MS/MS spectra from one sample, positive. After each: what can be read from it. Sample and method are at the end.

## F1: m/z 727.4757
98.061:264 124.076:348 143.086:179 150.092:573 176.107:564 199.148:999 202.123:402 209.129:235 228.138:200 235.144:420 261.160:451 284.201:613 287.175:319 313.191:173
Tentative formulas, best first: C38H67N2O11+ (score 0.11, explains 95%). Small ions: 150.092 C9H12NO+, 143.086 C11H11+, 124.076 C7H10NO+, 98.061 C5H8NO+. Retention 2.9 min.

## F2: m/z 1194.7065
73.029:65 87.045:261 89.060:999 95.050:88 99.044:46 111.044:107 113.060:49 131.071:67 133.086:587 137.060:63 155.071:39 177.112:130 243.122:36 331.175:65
Small ions: 133.086 C6H13O3+, 131.071 C6H11O3+, 111.044 C6H7O2+, 95.050 C6H7O+, 89.060 C4H9O2+, 87.045 C4H7O2+, 73.029 C3H5O2+. Retention 3.1 min.

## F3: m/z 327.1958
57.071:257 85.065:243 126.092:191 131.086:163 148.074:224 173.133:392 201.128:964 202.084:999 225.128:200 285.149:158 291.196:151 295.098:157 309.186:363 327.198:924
Neutral losses: H2O to 309.186, C3H6 to 285.149. Small ions: 173.133 C13H17+, 131.086 C10H11+, 126.092 C7H12NO+, 85.065 C5H9O+. Retention 3.5 min.

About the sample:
Species: Homo sapiens
Instrument: Q Exactive
Sample: material: feces; method: C18 reverse phase, ESI positive, Q Exactive; time: visit T2; treatment: anti-inflammatory diet; extract: methanol-water (1:1); clinical group: rheumatoid arthritis
Project: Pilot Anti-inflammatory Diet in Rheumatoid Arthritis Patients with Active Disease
